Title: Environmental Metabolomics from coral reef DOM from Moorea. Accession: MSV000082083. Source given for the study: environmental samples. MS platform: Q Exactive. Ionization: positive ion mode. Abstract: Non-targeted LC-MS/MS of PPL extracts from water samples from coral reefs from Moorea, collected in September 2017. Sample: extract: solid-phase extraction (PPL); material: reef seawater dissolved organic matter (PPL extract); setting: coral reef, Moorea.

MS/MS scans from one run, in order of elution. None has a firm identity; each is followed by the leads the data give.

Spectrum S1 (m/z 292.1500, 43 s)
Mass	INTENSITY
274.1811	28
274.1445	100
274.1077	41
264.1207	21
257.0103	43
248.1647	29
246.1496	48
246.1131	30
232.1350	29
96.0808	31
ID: Fragments with one fitting formula: 96.0808 C6H10N+.

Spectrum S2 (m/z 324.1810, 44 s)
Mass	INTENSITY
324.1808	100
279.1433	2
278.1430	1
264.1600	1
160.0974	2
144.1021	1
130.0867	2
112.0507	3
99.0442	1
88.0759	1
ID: Best ion formula, uncertain: C17H26NO5+. This scan alone may not settle the call. Estimated probability 0.85.
Peaks:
  88.0759: C4H10NO+
  99.0442: C5H7O2+
  130.0867: C6H12NO2+ loss of C11H14O3
  144.1021: C7H14NO2+ loss of C10H12O3
  160.0974: C7H14NO3+ loss of C10H12O2
  264.1600: C15H22NO3+ loss of C2H4O2
  324.1808: C17H26NO5+ precursor

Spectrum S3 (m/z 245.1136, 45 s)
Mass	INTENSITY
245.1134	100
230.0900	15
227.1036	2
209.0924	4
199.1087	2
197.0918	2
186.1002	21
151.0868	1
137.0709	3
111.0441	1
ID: [M+H]+ of C10H16N2O5, probably Palythine, COC1=C(NCC(=O)O)CC(O)(CO)CC1=N. Class: Carboxylic acids and derivatives. Estimated probability 0.78.
Peaks:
  111.0441: C6H7O2+ loss of C4H10N2O3
  137.0709: C7H9N2O+ loss of C3H8O4
  151.0868: C8H11N2O+ loss of C2H6O4
  197.0918: C9H13N2O3+ loss of CH4O2
  199.1087: C9H15N2O3+ loss of CH2O2
  209.0924: C10H13N2O3+ loss of 2 H2O
  227.1036: C10H15N2O4+ loss of H2O
  230.0900: C9H14N2O5+•
  245.1134: C10H17N2O5+ precursor
Structure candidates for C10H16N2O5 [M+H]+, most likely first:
  Palythine, COC1=C(NCC(=O)O)CC(O)(CO)CC1=N, p=0.78
  something else, p=0.22

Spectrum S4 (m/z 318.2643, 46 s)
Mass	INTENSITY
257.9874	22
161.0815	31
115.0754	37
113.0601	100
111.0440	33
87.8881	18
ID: Candidate ion formulas, none certain: C17H36NO4+, score 0.83. If C17H36NO4+: fragments: 161.0815 C7H13O4+, 115.0754 C6H11O2+, 113.0601 C6H9O2+, 111.0440 C6H7O2+.

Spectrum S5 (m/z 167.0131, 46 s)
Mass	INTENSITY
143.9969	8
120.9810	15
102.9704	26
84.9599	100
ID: Likely inorganic or metal-containing ion. Estimated probability 0.80.

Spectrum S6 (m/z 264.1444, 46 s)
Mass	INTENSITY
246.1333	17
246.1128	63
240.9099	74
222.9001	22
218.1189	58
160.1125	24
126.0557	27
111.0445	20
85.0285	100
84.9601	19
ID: The ion is C11H22NO6+. This scan alone may not settle the call.

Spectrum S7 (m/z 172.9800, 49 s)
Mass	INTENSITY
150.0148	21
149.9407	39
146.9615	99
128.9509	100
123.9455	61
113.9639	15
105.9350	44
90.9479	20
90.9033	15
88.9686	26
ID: Likely inorganic or metal-containing ion. Estimated probability 0.80.

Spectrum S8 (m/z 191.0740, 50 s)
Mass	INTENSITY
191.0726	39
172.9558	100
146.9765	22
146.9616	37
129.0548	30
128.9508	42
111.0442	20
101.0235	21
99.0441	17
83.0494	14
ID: Best ion formula, uncertain: C8H15O3S+. The call may need more than this one scan.

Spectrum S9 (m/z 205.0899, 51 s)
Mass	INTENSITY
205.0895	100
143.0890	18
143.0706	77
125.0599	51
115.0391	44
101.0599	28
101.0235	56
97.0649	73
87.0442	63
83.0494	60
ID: Candidate ion formulas, none certain: C9H17O3S+, score 0.79. If C9H17O3S+: assigned ions: 143.0890 C8H15S+, 143.0706 C7H11O3+, 125.0599 C7H9O2+, 115.0391 C5H7O3+, 101.0599 C5H9O2+, 101.0235 C4H5O3+, 97.0649 C6H9O+, 87.0442 C4H7O2+, 83.0494 C5H7O+.

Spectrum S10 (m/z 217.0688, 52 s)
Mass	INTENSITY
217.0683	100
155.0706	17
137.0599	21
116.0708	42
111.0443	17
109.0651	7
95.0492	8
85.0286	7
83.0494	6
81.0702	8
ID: C7H14NaO6+; most likely C7H14O6 as [M+Na]+. No structure assigned.

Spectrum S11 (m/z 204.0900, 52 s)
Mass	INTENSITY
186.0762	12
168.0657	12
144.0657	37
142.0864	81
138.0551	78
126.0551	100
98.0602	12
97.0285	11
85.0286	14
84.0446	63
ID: Fragments with one fitting formula: 138.0551 C7H8NO2+, 98.0602 C5H8NO+, 84.0446 C4H6NO+. Commonly read as 84.0446 (glutamate or glutamine fragment), though other structures fit.

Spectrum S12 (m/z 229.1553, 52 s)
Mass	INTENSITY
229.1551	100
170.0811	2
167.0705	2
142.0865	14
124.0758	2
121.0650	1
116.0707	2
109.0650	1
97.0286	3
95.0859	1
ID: Best ion formula, uncertain: C11H21N2O3+. Estimated probability 0.57.
Peaks:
  95.0859: C7H11+ loss of C4H10N2O3
  97.0286: C5H5O2+ loss of C6H16N2O
  109.0650: C7H9O+ loss of C4H12N2O2
  116.0707: C5H10NO2+ loss of C6H11NO
  121.0650: C8H9O+ loss of C3H12N2O2
  124.0758: C7H10NO+ loss of C4H11NO2
  142.0865: C7H12NO2+ loss of C4H9NO
  170.0811: C8H12NO3+ loss of C3H9N
  229.1551: C11H21N2O3+ precursor

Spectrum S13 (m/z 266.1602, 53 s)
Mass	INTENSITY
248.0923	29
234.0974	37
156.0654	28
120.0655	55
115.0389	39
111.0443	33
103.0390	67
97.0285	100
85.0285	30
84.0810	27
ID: Best ion formula, uncertain: C11H24NO6+. This scan alone may not settle the call. Estimated probability 0.87.
Peaks:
  84.0810: C5H10N+ loss of C6H14O6
  85.0285: C4H5O2+ loss of C7H19NO4
  97.0285: C5H5O2+ loss of C6H19NO4
  103.0390: C4H7O3+ loss of C7H17NO3
  111.0443: C6H7O2+ loss of C5H17NO4
  115.0389: C5H7O3+ loss of C6H17NO3
  120.0655: C4H10NO3+ loss of C7H14O3

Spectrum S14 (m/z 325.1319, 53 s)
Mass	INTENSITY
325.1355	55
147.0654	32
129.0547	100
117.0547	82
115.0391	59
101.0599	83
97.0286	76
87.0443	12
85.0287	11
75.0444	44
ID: Candidate ion formulas, none certain: C13H25O7S+, score 0.85. Top candidate: [M+H]+ of C13H24O7S. If C13H25O7S+: fragments: 147.0654 C6H11O4+, 129.0547 C6H9O3+, 117.0547 C5H9O3+, 115.0391 C5H7O3+, 101.0599 C5H9O2+, 97.0286 C5H5O2+, 87.0443 C4H7O2+, 85.0287 C4H5O2+, 75.0444 C3H7O2+.

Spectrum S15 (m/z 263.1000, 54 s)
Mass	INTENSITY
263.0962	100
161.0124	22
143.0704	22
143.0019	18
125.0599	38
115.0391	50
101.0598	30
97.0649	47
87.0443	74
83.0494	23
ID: Fragments with one fitting formula: 143.0704 C7H11O3+, 125.0599 C7H9O2+, 115.0391 C5H7O3+, 101.0598 C5H9O2+, 97.0649 C6H9O+, 87.0443 C4H7O2+, 83.0494 C5H7O+.
